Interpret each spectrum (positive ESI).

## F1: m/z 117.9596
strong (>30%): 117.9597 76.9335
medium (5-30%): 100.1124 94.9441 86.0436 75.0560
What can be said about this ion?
No confident formula. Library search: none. Retention time: 10.2 min.

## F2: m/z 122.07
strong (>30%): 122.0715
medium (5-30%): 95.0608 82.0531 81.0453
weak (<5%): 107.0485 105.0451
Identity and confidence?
By mass alone: 95.0608 C5H7N2+, 81.0453 C4H5N2+. No confident formula. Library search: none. Retention time: 10.2 min.

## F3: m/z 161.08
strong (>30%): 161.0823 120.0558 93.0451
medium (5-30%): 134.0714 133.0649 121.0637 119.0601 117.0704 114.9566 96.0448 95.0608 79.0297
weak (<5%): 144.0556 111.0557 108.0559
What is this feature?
By mass alone: 119.0601 C7H7N2+, 96.0448 C5H6NO+, 95.0608 C5H7N2+. No confident formula. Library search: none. Retention time: 10.2 min.

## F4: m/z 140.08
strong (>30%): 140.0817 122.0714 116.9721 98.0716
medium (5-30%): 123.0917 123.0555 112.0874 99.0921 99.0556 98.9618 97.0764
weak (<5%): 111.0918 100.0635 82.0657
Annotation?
No confident formula. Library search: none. Retention time: 10.3 min.

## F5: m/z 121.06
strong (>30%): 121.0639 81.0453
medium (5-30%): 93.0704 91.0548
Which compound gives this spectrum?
No confident formula. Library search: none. Retention time: 10.3 min.

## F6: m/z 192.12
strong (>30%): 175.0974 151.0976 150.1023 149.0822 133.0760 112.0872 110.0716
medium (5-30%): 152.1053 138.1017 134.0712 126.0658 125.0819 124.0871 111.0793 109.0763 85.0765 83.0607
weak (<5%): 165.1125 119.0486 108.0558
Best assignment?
By mass alone: 125.0819 C5H9N4+. No confident formula. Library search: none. Retention time: 10.3 min.

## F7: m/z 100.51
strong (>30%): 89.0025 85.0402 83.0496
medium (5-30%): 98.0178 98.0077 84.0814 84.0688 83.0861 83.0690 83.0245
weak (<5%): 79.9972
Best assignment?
No confident formula. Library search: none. Retention time: 10.3 min.

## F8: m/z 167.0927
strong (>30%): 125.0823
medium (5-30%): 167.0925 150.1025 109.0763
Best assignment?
By mass alone: 109.0763 C6H9N2+. No confident formula. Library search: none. Retention time: 10.4 min.

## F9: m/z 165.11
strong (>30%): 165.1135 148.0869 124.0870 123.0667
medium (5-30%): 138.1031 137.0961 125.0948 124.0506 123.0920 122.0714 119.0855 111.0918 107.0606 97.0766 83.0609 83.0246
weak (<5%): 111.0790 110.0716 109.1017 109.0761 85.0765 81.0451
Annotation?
The ion at 83.0609 would be the monomer if this is a proton-bound dimer. By mass alone: 111.0918 C6H11N2+, 97.0766 C5H9N2+, 85.0765 C4H9N2+, 83.0609 C4H7N2+. No confident formula. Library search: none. Retention time: 10.4 min.

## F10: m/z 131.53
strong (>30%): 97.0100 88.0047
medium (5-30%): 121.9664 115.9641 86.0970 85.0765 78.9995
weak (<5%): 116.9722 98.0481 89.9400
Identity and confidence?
No confident formula. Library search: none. Retention time: 10.4 min.

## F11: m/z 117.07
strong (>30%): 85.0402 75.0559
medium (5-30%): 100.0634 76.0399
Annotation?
No confident formula. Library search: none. Retention time: 10.5 min.

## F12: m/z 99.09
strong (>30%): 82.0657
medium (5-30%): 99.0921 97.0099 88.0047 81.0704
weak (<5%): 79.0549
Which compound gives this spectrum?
No confident formula. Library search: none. Retention time: 10.5 min.

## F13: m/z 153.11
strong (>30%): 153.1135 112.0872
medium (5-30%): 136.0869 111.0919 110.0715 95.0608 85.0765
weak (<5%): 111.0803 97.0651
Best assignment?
By mass alone: 85.0765 C4H9N2+. No confident formula. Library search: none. Retention time: 10.5 min.

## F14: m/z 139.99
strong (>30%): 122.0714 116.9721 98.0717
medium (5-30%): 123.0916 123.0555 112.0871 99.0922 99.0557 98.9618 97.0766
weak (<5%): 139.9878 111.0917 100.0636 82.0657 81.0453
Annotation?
No confident formula. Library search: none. Retention time: 10.5 min.

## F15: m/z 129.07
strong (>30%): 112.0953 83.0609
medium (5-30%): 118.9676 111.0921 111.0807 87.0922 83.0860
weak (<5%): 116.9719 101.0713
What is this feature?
No confident formula. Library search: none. Retention time: 10.6 min.

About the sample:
Instrument: Q Exactive
Preparation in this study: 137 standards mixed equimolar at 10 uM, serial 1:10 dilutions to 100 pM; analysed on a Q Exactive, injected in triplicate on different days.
Sample: method: Q Exactive; material: mixture of 137 standard compounds; dose: 10 uM; run type: standard
Project: 137 Standarts QE No Background
